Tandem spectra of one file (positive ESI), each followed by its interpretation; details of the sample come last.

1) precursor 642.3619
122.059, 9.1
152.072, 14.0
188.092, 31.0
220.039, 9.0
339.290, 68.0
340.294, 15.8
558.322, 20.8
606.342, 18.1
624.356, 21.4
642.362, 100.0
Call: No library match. No confident formula. Mass differences fit 2 H2O to 606.342. Retention 7.2 min.

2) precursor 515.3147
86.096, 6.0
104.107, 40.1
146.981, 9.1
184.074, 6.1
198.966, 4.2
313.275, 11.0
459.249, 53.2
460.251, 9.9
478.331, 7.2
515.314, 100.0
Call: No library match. No confident formula. By mass alone: 104.107 C5H14NO+, 86.096 C5H12N+. Often a marker: 104.107 (choline); isomers are possible. Retention 7.2 min.

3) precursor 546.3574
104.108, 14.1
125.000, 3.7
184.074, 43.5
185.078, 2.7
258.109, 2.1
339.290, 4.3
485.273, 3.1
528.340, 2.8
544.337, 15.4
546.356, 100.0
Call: A weak lead: LPC 20:3, C28H52NO7P, [M+H]+. A better scan would help confirm this. (p = 0.54). Retention 7.3 min.
Annotated peaks: 546.356: C28H53NO7P+ (precursor) | 339.290: C21H39O3+ | 184.074: C5H15NO4P+ | 125.000: C2H6O4P+ | 104.108: C5H14NO+

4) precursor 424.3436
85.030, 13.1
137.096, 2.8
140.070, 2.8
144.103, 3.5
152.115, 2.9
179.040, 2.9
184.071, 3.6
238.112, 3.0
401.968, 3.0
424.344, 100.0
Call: Composition C25H46NO4+; not identified further. A better scan would help confirm this. Retention 7.3 min.

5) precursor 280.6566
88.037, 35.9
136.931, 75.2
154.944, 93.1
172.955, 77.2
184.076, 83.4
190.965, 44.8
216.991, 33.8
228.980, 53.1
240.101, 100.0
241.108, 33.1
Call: Reads as inorganic or metal-containing ion. A better scan would help confirm this. (p = 0.78). Retention 7.4 min.

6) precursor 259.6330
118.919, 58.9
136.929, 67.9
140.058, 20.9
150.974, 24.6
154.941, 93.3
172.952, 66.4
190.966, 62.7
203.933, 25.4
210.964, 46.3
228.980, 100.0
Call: Reads as inorganic or metal-containing ion. (p = 0.80). Retention 7.4 min.

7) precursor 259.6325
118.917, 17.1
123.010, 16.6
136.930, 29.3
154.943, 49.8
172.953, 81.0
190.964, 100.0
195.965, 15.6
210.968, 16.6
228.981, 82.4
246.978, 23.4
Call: Reads as inorganic or metal-containing ion. (p = 0.80). Retention 7.4 min.

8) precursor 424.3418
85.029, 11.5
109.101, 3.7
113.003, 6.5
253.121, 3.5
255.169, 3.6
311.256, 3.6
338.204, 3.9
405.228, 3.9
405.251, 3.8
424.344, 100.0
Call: Best ion formula, uncertain: C25H46NO4+. Retention 7.4 min.

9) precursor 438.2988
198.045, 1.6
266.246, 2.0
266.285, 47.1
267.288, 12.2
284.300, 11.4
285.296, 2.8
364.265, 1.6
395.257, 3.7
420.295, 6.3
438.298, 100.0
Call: C21H45NO6P+; most likely C21H44NO6P as [M+H]+. No structure assigned. A better scan would help confirm this. (p = 0.74). Retention 7.4 min.
Annotated peaks: 438.298: C21H45NO6P+ (precursor) | 395.257: C19H40O6P+ | 266.285: C18H36N+

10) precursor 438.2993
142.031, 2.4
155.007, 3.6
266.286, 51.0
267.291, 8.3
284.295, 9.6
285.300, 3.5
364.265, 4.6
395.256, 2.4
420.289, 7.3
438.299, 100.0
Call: C21H45NO6P+; most likely C21H44NO6P as [M+H]+. No structure assigned. A better scan would help confirm this. (p = 0.74). Retention 7.4 min.
Annotated peaks: 438.299: C21H45NO6P+ (precursor) | 420.289: C21H43NO5P+ | 395.256: C19H40O6P+ | 284.295: C18H38NO+ | 266.286: C18H36N+

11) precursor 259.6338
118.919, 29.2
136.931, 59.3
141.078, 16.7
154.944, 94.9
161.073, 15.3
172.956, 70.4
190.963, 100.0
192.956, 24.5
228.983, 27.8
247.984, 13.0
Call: Reads as inorganic or metal-containing ion. (p = 0.80). Retention 7.4 min.

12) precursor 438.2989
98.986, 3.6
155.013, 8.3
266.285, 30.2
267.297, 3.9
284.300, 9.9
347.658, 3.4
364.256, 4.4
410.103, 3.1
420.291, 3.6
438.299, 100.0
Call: A weak lead: LPE O-16:1, C21H44NO6P, [M+H]+. Retention 7.5 min.

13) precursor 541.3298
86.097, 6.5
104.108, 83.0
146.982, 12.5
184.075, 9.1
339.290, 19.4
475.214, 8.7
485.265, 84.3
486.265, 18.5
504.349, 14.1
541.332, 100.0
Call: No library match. No confident formula. By mass alone: 104.108 C5H14NO+, 86.097 C5H12N+. Often a marker: 104.108 (choline); isomers are possible. Retention 7.5 min.

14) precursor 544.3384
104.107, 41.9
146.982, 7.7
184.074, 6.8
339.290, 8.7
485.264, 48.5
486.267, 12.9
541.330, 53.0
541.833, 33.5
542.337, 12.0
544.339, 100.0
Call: Composition C26H52NNaO7P+; not identified further. Class: Glycerophospholipids. (p = 1.00). Retention 7.5 min.
Annotated peaks: 544.339: C26H52NNaO7P+ (precursor) | 485.264: C23H43NaO7P+ | 339.290: C21H39O3+ | 146.982: C2H5NaO4P+ | 104.107: C5H14NO+

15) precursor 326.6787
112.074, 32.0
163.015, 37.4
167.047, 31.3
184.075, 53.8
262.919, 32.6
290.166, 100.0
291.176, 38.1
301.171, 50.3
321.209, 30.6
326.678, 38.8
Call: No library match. No confident formula. Retention 7.5 min.

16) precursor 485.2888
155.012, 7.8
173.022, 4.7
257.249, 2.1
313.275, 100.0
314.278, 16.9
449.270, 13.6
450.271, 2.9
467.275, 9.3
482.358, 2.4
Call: A weak lead: LPG 16:0, C22H45O9P, [M+H]+. A better scan would help confirm this. (p = 0.69). Retention 7.6 min.
Annotated peaks: 313.275: C19H37O3+

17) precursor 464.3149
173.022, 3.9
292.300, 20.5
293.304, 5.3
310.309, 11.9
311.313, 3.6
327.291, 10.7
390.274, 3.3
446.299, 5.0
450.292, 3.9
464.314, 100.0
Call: Composition C23H47NO6P+; not identified further. A better scan would help confirm this. Retention 7.6 min.

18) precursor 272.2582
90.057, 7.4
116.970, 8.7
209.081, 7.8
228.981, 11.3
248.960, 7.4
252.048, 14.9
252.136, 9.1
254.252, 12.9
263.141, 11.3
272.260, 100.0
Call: Best ion formula, uncertain: C16H34NO2+. Retention 7.6 min.

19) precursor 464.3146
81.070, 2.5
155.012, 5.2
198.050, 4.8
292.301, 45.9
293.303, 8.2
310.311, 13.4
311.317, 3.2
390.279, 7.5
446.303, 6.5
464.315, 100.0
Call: A weak lead: LPE O-18:2, C23H46NO6P, [M+H]+. A better scan would help confirm this. (p = 0.57). Retention 7.7 min.
Annotated peaks: 464.315: C23H47NO6P+ (precursor) | 446.303: C23H45NO5P+ | 390.279: C20H41NO4P+ | 310.311: C20H40NO+ | 292.301: C20H38N+ | 155.012: C3H8O5P+ | 81.070: C6H9+

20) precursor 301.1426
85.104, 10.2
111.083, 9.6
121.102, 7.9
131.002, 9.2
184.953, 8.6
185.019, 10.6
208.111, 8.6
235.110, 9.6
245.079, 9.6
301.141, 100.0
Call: Best ion formula, uncertain: C16H22NaO4+. Another ion of the same compound would help confirm this. Retention 7.7 min.

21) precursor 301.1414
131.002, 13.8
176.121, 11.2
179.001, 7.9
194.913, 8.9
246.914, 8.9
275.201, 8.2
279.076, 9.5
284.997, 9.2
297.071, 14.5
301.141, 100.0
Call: Composition C16H22NaO4+; not identified further. Another ion of the same compound would help confirm this. Retention 7.7 min.

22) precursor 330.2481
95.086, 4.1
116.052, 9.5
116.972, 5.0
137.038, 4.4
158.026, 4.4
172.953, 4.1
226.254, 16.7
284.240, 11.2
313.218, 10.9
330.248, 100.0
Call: Best ion formula, uncertain: C18H36NO2S+. A better scan would help confirm this. Retention 7.7 min.

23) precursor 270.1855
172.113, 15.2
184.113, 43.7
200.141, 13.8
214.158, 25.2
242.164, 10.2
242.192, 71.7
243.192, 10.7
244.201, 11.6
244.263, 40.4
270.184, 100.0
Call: Composition C18H24NO+; not identified further. A better scan would help confirm this. Retention 7.8 min.

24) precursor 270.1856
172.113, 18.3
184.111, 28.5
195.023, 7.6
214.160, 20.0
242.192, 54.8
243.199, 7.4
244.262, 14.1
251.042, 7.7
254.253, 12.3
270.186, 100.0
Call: C18H24NO+; most likely C18H23NO as [M+H]+. No structure assigned. A better scan would help confirm this. (p = 0.74). Retention 7.8 min.
Possible structures for C18H23NO [M+H]+ (probability): CCCn1c2c(c3c(C=O)cccc31)CCC(C)(C)C2, p=0.08 | 6-tert-butyl-9-ethyl-3,4-dihydro-2H-carbazol-1-one, CCn1c2c(c3cc(C(C)(C)C)ccc31)CCCC2=O, p=0.03 | not listed, p=0.89
Annotated peaks: 270.186: C18H24NO+ (precursor) | 242.192: C17H24N+ | 214.160: C15H20N+ | 172.113: C12H14N+

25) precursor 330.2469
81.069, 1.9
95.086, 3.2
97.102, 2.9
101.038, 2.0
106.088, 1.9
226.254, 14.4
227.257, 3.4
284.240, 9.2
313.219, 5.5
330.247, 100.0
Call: Best ion formula, uncertain: C18H36NO2S+. (p = 0.61). Retention 7.8 min.
Annotated peaks: 330.247: C18H36NO2S+ (precursor) | 284.240: C17H34NS+ | 226.254: C15H32N+ | 101.038: C8H5+ | 97.102: C7H13+ | 95.086: C7H11+ | 81.069: C6H9+

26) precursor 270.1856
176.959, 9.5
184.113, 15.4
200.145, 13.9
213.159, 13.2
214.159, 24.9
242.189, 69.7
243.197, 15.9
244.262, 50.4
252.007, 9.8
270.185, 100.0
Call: Best ion formula, uncertain: C18H24NO+. A better scan would help confirm this. Retention 7.8 min.

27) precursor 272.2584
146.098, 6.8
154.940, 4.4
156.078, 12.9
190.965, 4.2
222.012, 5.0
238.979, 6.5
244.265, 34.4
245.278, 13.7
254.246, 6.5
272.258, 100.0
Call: Composition C16H34NO2+; not identified further. Retention 7.8 min.

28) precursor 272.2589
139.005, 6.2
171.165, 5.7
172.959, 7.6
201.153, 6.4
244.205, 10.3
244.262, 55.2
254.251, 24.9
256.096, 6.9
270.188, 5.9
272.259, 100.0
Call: Composition C16H34NO2+; not identified further. Retention 7.8 min.

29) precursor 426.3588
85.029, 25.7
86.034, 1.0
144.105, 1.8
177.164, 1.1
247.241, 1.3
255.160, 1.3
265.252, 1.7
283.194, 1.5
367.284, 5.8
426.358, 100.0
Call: Composition C25H48NO4+; not identified further. A better scan would help confirm this. (p = 0.97). Retention 7.9 min.
Annotated peaks: 426.358: C25H48NO4+ (precursor) | 367.284: C22H39O4+ | 265.252: C18H33O+ | 255.160: C14H23O4+ | 177.164: C13H21+ | 85.029: C4H5O2+

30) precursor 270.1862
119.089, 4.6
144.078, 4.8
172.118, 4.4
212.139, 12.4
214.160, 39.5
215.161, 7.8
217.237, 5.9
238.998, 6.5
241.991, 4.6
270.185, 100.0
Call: Composition C18H24NO+; not identified further. A better scan would help confirm this. Retention 7.9 min.

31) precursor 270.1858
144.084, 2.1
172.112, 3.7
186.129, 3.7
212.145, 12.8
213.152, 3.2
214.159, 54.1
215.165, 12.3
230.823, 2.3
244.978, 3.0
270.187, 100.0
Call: Composition C18H24NO+; not identified further. A better scan would help confirm this. (p = 0.95). Retention 8.0 min.
Annotated peaks: 270.187: C18H24NO+ (precursor) | 214.159: C15H20N+ | 172.112: C12H14N+

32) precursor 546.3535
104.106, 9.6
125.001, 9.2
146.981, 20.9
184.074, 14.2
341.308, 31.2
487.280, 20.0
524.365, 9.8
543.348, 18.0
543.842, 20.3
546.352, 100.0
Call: Likely the lipid LPC 18:0 (C26H54NO7P, [M+Na]+). Retention 8.0 min.

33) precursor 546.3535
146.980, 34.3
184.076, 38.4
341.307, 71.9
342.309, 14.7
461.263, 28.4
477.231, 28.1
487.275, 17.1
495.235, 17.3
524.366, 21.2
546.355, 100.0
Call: Composition C26H54NNaO7P+; not identified further. A better scan would help confirm this. Retention 8.0 min.

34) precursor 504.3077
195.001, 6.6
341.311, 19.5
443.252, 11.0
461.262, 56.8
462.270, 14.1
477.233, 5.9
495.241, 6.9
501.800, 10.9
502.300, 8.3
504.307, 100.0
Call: Composition C23H48NNaO7P+; not identified further. A better scan would help confirm this. Retention 8.1 min.

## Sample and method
Sample origin: Mus musculus
Acquired on: maXis
Study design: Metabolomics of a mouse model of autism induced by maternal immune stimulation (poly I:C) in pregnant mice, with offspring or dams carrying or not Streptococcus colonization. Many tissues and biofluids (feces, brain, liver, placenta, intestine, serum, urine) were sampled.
Treatment: poly I:C, no Streptococcus
Material: fetal intestine
Study: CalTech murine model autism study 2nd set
